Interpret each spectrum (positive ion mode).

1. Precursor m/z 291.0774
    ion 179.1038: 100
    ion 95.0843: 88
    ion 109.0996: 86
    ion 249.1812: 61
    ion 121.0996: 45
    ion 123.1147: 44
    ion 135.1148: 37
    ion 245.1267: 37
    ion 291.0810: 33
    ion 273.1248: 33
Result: Unassigned. tR 1190 s.

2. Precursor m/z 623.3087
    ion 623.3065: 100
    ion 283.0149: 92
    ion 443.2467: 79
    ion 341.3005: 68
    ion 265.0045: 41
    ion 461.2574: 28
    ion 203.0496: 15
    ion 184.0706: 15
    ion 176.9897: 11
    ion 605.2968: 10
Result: Losses from the precursor: H2O to 605.2968, C6H10O5 to 461.2574, C6H12O6 to 443.2467. tR 1195 s.

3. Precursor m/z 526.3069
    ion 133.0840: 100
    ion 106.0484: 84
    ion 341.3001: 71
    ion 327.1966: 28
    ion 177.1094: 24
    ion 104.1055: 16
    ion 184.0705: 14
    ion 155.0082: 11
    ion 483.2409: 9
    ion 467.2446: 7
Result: Tentative composition C33H40N3O3+. This scan alone may not settle the call. tR 1227 s.

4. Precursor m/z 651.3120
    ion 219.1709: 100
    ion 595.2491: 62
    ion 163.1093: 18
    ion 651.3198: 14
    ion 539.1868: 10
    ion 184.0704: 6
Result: Losses from the precursor: C4H8 to 595.2491. Formula candidates: C35H48NaO10+ (score 0.27, explains 92%). tR 1241 s.

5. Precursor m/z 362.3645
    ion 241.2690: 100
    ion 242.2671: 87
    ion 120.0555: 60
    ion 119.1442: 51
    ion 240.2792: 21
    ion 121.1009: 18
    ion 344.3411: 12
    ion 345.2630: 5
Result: Low-mass fragments fit 121.1009 C9H13+, 120.0555 C6H6N3+. tR 1337 s.

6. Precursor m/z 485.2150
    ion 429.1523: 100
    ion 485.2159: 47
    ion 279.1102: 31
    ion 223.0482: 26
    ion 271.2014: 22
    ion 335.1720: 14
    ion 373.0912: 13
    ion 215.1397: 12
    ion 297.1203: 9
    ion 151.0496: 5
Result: Tentative composition C25H34NaO8+. This scan alone may not settle the call. tR 1365 s.
Fragment ions: 215.1397 C13H20NaO+; 373.0912 C17H18NaO8+ (C8H16 lost); 429.1523 C21H26NaO8+ (C4H8 lost); 485.2159 precursor

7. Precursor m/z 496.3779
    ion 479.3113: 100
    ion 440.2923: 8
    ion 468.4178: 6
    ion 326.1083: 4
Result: Tentative composition C25H55NO6P+. This scan alone may not settle the call. Much of the strong signal is not assigned to this ion. tR 1424 s.

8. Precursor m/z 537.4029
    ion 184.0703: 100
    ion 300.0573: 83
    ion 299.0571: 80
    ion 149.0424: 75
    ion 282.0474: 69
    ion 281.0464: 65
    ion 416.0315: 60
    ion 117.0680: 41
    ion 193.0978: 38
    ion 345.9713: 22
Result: Tentative composition C27H58N2O6P+. Another ion of the same compound would help confirm this. Much of the strong signal is not assigned to this ion. tR 1433 s.

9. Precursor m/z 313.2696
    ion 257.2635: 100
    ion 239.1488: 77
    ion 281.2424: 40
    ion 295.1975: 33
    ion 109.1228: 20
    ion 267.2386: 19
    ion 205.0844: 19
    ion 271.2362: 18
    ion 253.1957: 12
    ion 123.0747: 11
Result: Losses from the precursor: CH4O to 281.2424. tR 1474 s.

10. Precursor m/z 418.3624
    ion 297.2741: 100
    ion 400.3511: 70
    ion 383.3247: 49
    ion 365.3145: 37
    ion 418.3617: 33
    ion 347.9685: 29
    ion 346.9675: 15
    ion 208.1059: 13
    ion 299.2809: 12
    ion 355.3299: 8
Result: Losses from the precursor: H2O to 400.3511, H2O + NH3 to 383.3247. tR 1488 s.

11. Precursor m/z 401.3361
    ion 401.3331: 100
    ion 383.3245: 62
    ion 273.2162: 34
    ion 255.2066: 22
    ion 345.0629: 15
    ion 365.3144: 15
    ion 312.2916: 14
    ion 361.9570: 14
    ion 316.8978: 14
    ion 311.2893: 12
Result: Losses from the precursor: H2O to 383.3245, 2 H2O to 365.3144. tR 1490 s.

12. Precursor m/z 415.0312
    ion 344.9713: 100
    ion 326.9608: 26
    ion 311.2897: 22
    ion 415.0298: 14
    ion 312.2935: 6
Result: Reads as inorganic or metal-containing ion. tR 1499 s.

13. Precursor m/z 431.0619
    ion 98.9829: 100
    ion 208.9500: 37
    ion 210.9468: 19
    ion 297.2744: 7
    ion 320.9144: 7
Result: Reads as inorganic or metal-containing ion. tR 1500 s.

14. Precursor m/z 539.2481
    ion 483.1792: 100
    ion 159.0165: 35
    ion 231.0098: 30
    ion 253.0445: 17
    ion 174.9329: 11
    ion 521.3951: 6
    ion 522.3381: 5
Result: Composition C29H35F3N2NaO3+; not identified further. This scan alone may not settle the call. Much of the strong signal is not assigned to this ion. tR 1505 s.

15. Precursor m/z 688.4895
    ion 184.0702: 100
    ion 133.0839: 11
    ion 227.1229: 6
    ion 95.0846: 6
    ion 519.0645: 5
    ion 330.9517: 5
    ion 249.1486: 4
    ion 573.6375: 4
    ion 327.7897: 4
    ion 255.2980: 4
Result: Composition C37H71NO8P+; not identified further. tR 1554 s.

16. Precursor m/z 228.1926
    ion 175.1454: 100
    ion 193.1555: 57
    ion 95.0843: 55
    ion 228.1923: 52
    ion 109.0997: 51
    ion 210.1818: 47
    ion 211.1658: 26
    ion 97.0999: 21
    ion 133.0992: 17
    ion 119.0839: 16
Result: Losses from the precursor: NH3 to 211.1658, H2O to 210.1818, H2O + NH3 to 193.1555. tR 1606 s.

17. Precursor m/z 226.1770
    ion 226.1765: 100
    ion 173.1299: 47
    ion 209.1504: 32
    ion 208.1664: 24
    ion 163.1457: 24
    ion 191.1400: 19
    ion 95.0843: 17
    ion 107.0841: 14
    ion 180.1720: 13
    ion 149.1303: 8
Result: Losses from the precursor: NH3 to 209.1504, H2O to 208.1664, H2O + NH3 to 191.1400, CH2O2 to 180.1720. tR 1608 s.

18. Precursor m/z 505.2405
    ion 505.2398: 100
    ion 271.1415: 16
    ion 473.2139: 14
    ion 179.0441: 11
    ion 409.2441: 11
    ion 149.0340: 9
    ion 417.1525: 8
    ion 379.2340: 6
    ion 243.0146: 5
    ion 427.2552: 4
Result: Losses from the precursor: CH4O to 473.2139. tR 1617 s.

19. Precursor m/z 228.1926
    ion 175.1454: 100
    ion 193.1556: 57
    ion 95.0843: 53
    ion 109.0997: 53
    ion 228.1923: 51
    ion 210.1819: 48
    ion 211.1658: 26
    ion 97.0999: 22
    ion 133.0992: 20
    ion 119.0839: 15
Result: Losses from the precursor: NH3 to 211.1658, H2O to 210.1819, H2O + NH3 to 193.1556. tR 1702 s.

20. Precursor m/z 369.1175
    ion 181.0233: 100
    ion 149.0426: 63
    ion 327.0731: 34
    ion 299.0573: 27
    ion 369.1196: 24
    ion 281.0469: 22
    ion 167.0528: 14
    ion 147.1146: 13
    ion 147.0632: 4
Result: Tentative composition C17H21O9+. This spectrum alone may not be enough to confirm it. tR 1746 s.

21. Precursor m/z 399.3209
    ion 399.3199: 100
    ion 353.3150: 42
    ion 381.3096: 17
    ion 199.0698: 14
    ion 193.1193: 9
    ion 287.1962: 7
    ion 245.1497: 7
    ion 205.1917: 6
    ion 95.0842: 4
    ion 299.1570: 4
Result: Losses from the precursor: H2O to 381.3096, CH2O2 to 353.3150. tR 1775 s.

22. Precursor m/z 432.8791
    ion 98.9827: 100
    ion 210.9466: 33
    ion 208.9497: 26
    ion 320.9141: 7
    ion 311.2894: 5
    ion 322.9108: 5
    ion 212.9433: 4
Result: Reads as inorganic or metal-containing ion. tR 1814 s.

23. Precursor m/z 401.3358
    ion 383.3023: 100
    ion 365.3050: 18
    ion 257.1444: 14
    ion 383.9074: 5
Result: Tentative composition C22H45N2O4+. This scan alone may not settle the call. tR 1884 s.

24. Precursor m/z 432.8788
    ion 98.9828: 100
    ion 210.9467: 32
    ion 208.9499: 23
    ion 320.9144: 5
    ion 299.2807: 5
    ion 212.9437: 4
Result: Reads as inorganic or metal-containing ion. tR 2044 s.

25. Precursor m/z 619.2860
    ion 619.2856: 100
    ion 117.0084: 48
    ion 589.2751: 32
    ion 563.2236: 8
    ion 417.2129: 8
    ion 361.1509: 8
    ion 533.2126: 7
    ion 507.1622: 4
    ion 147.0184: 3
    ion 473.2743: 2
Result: Losses from the precursor: CH2O to 589.2751, C4H8 to 563.2236. Formula candidates: C31H43N2O11+ (score 0.17, explains 100%); C27H49NaO12P+ (score 0.11, explains 97%). tR 2055 s.

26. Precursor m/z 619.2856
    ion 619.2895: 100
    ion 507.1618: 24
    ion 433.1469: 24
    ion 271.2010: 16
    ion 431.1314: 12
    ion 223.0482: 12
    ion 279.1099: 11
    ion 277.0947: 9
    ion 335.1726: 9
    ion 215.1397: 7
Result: Formula candidates: C31H43N2O11+ (score 0.09, explains 90%). tR 2150 s.

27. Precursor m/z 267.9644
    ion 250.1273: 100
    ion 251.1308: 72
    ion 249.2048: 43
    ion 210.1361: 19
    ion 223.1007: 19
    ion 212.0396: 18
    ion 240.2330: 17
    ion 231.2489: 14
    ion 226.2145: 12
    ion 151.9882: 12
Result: Reads as inorganic or metal-containing ion. This scan alone may not settle the call. tR 2171 s.

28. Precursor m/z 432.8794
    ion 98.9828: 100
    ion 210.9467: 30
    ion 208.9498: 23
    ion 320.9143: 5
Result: Reads as inorganic or metal-containing ion. tR 2179 s.

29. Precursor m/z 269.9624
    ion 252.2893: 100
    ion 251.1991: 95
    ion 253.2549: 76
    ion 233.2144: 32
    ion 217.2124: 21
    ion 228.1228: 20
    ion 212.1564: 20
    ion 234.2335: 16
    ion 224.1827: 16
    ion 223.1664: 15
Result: Reads as inorganic or metal-containing ion. This scan alone may not settle the call. tR 2181 s.

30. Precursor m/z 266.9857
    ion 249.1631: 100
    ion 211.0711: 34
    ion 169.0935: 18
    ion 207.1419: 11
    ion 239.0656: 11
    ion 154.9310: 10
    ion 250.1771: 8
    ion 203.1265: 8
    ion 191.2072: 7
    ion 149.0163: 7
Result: Reads as inorganic or metal-containing ion. This scan alone may not settle the call. tR 2193 s.

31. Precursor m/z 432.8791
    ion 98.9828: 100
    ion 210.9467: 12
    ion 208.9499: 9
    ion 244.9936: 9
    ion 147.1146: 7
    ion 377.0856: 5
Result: Reads as inorganic or metal-containing ion. tR 2258 s.

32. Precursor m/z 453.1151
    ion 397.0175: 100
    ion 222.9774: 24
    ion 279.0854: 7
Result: Tentative composition C22H22NaO9+. This scan alone may not settle the call. Much of the strong signal is not assigned to this ion. tR 2277 s.

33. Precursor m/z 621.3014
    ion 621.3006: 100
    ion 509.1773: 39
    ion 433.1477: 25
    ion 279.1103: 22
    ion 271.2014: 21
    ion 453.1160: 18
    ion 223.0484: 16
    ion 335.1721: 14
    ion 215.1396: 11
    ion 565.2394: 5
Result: Losses from the precursor: C4H8 to 565.2394. Formula candidates: C31H45N2O11+ (score 0.09, explains 91%). tR 2346 s.

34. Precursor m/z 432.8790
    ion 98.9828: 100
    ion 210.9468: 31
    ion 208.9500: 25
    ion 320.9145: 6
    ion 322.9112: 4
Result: Reads as inorganic or metal-containing ion. tR 2372 s.

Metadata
Species: Homo sapiens
Instrument: LTQ Orbitrap Velos
Preparation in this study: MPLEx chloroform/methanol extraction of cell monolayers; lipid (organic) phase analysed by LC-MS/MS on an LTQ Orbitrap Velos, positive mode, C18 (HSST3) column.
Run details: material: cultured lung cells, lipid extract; method: lipidomics LC-MS/MS, positive mode, C18 column, LTQ Orbitrap Velos; treatment: pandemic H1N1 influenza virus (Cal04); extract: MPLEx chloroform/methanol, organic phase (lipids); time: 48 h; strain: Calu-3
Data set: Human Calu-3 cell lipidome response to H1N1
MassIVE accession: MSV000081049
